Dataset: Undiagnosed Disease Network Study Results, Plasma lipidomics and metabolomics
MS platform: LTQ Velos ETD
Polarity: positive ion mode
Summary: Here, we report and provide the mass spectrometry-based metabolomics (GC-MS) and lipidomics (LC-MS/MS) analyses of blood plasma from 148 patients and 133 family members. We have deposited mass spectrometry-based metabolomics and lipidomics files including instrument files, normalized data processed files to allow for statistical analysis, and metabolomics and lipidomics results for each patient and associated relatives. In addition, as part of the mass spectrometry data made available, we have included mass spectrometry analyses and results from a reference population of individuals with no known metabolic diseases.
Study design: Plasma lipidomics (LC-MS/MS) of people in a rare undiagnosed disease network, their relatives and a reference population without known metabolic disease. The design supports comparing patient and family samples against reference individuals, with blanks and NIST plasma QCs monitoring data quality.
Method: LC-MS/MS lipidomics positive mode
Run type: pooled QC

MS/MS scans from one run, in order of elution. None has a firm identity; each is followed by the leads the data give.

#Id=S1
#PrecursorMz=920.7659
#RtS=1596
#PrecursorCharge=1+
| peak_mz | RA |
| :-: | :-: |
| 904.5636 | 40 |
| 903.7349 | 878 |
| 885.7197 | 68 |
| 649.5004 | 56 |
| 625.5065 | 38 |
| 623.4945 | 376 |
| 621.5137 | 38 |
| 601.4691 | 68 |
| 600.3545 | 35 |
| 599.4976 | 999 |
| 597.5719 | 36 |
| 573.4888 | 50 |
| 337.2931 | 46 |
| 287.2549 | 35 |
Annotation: Tentative composition C59H102NO6+. This scan alone may not settle the call.

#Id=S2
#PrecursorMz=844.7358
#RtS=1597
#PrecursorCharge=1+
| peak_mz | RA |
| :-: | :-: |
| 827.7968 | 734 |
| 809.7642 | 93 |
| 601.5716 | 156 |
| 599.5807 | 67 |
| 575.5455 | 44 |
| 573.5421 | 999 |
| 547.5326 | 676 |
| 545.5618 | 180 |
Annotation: Tentative composition C53H98NO6+. Confidence 0.65.
Assigned peaks: 545.5618: C38H73O+; 573.5421: C35H73O5+

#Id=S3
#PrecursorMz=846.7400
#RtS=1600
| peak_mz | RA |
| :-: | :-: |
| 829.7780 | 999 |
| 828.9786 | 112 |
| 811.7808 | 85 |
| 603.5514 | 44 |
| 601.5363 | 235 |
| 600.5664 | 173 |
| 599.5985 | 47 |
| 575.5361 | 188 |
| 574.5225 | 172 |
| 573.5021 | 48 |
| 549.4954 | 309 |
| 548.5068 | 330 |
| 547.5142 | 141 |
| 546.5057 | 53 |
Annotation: Tentative composition C53H98NO6+. What was isolated is the M+2 isotope of that ion.
